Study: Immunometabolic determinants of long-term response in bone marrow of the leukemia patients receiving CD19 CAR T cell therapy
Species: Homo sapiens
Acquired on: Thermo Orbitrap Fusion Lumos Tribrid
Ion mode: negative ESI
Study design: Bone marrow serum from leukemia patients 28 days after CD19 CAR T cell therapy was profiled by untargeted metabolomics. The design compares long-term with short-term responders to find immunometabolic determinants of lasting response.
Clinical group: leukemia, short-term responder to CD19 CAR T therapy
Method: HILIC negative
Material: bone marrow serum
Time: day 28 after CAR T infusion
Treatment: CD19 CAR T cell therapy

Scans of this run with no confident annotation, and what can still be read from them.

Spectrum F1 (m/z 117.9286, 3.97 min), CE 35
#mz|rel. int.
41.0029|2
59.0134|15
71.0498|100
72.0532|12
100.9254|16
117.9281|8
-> No formula scored well. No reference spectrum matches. The spectrum may be mixed.

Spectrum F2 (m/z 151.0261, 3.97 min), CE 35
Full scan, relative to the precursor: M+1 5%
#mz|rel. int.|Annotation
40.0190|6|C2H2N- (loss of C3HN3O2)
41.9981|100|CNO- (loss of C4H3N3O)
42.9952|5|
43.0015|19|
44.0024|63|
57.0277|3|
108.0201|4|C4H2N3O- (loss of HNCO)
-> [M-H]- of C5H4N4O2; best candidate, uncertain: Oxypurinol, O=c1nc2[nH][nH]cc-2c(=O)[nH]1. Confidence 0.68.
Ranked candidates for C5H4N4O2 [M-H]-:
  Oxypurinol, O=c1nc2[nH][nH]cc-2c(=O)[nH]1, p=68%
  other, p=32%

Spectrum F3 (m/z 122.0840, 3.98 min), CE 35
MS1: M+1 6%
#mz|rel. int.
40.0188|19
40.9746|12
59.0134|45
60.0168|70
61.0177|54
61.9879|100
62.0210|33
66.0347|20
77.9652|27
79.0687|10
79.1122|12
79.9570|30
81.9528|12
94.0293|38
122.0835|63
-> Fragments with one fitting formula: 66.0347 C4H4N-. No formula scored well. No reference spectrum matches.

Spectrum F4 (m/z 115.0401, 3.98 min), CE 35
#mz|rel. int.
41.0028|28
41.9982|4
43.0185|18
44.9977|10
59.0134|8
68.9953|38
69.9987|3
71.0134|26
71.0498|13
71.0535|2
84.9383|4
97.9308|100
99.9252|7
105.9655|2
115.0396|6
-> Ion formula C5H7O3-; adduct and structure open. The spectrum may be mixed.

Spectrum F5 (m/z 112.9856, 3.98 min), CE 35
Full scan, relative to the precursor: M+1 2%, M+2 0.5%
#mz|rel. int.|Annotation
40.0189|4|
41.0141|4|
68.9954|100|CF3- (loss of CO2)
-> [M-H]- of C2HF3O2; a weak lead is Trifluoroacetic acid, O=C(O)C(F)(F)F or something close to it. Confidence 0.52.
Ranked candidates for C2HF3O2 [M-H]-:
  Trifluoroacetic acid, O=C(O)C(F)(F)F, p=49%
  other, p=51%

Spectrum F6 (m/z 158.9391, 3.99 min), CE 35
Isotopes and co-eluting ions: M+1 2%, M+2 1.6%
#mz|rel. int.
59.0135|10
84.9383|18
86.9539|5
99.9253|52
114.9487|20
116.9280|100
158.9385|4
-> Reads as inorganic or metal-containing ion. Confidence 0.80.

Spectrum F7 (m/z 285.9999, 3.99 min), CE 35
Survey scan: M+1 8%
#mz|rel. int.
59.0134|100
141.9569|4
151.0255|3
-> Fragments with one fitting formula: 59.0134 C2H3O2-. Tentative formulas, best first: C6H10ClN3O6P- (score 0.10, explains 68%); C5H10N3O7P2- (score 0.09, explains 68%). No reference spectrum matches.

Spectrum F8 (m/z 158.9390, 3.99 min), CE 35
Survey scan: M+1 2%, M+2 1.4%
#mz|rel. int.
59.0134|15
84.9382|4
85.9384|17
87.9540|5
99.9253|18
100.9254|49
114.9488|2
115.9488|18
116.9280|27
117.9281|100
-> Reads as inorganic or metal-containing ion. Confidence 0.80.

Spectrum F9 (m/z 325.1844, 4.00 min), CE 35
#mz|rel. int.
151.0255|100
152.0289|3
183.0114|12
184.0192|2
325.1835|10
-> Ion formula C18H29O3S-; adduct and structure open. A better scan would help confirm this. Some main peaks are unassigned, so the spectrum may be mixed. The spectrum may be mixed.

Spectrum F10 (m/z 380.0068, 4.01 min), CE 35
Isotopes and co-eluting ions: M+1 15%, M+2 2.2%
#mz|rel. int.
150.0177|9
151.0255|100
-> No formula scored well. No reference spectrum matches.

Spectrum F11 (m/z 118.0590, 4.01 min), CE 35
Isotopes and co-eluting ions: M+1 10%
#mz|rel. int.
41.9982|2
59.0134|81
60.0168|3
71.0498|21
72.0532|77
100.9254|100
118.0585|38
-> Ion formula C5H9O3-; adduct and structure open. The selected precursor is its M+1 isotope peak.

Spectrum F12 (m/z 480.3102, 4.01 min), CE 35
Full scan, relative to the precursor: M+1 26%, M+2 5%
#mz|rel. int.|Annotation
78.9586|6|O3P-
152.9952|2|
168.0424|3|
224.0686|8|C7H15NO5P-
255.2320|100|C16H31O2-
256.2354|2|
283.2631|7|C18H35O2- (loss of C5H12NO5P)
480.3084|6|precursor
-> C23H47NO7P-; most likely C23H48NO7P as [M-H]-. No structure assigned. Confidence 0.99.
Ranked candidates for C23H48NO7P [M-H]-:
  CCCCCCCCCCCCCCCC(=O)OCC(O)COP(=O)(O)OCCN(C)C, p=30%
  other, p=70%

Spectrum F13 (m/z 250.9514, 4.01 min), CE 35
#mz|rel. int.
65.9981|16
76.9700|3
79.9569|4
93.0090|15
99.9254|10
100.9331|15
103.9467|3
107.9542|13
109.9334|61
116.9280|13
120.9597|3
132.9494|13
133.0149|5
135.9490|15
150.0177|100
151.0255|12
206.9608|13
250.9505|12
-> Reads as inorganic or metal-containing ion. Confidence 0.80.

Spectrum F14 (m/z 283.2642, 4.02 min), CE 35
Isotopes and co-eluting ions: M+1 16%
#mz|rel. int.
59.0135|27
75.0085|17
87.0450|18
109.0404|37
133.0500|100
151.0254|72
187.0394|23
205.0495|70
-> Ion formula probably C18H35O2-. Some main peaks are unassigned, so the spectrum may be mixed.

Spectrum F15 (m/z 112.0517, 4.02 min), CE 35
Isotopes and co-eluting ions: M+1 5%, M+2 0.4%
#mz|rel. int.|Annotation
40.0063|5|
41.0141|100|
41.9981|14|CNO- cyanate
68.0012|9|
112.0511|73|precursor
-> [M-H]- of C4H7N3O, probably Creatinine, CN1CC(=O)NC1=N. Confidence 0.75.
Ranked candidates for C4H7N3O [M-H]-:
  Creatinine, CN1CC(=O)NC1=N, p=75%
  2-amino-N-cyanopropanamide, CC(N)C(=O)NC#N, p=4%
  other, p=21%

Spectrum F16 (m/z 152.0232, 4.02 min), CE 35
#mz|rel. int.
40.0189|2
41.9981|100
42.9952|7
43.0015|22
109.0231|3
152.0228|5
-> Tentative formulas, best first: C3H7ClN3O2- (score 0.11, explains 56%). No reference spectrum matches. The spectrum may be mixed.

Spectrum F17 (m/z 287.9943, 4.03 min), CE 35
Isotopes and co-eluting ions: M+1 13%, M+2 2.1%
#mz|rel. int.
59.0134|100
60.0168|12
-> Fragments with one fitting formula: 59.0134 C2H3O2-. Tentative formulas, best first: C8H8N3O5P2- (score 0.24, explains 61%). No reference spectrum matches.

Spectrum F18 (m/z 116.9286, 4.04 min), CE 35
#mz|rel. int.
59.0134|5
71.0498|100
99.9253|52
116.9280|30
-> No formula scored well. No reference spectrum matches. The spectrum may be mixed.

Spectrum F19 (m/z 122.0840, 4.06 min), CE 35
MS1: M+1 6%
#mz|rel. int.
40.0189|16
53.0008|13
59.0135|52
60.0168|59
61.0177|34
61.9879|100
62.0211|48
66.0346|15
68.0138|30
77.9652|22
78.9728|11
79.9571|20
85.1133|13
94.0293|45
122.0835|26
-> Fragments with one fitting formula: 66.0346 C4H4N-. No formula scored well. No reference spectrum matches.

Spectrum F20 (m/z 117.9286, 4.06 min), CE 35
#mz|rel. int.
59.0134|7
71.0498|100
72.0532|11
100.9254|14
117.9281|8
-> No formula scored well. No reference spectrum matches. The spectrum may be mixed.

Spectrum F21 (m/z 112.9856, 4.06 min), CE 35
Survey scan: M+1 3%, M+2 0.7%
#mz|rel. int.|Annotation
41.0141|6|
68.9953|100|CF3- (loss of CO2)
-> [M-H]- of C2HF3O2; a weak lead is Trifluoroacetic acid, O=C(O)C(F)(F)F or something close to it. Confidence 0.52.
Ranked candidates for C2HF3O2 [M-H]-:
  Trifluoroacetic acid, O=C(O)C(F)(F)F, p=49%
  other, p=51%

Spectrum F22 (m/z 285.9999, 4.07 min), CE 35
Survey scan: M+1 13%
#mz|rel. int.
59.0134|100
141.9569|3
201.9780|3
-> Fragments with one fitting formula: 59.0134 C2H3O2-. Tentative formulas, best first: C6H10ClN3O6P- (score 0.13, explains 77%); C7H10Cl2N3O5- (score 0.09, explains 86%); C5H10N3O7P2- (score 0.09, explains 77%). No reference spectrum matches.

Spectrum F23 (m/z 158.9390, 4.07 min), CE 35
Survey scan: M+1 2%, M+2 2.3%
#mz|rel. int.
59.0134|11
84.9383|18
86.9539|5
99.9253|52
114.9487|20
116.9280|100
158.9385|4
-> Reads as inorganic or metal-containing ion. Confidence 0.80.

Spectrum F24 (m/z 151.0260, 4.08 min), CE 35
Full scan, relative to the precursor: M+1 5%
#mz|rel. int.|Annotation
41.9981|100|CNO- (loss of C4H3N3O)
43.0015|13|
44.0023|64|
74.8855|5|
88.0239|5|
148.1730|5|
-> [M-H]- of C5H4N4O2; best candidate, uncertain: Oxypurinol, O=c1nc2[nH][nH]cc-2c(=O)[nH]1. Confidence 0.68.
Ranked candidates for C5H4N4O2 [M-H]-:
  Oxypurinol, O=c1nc2[nH][nH]cc-2c(=O)[nH]1, p=68%
  other, p=32%

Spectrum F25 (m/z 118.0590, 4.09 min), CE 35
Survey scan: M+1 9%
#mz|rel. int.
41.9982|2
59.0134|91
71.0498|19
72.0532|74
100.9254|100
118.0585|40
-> Ion formula C5H9O3-; adduct and structure open. The selected precursor is its M+1 isotope peak.
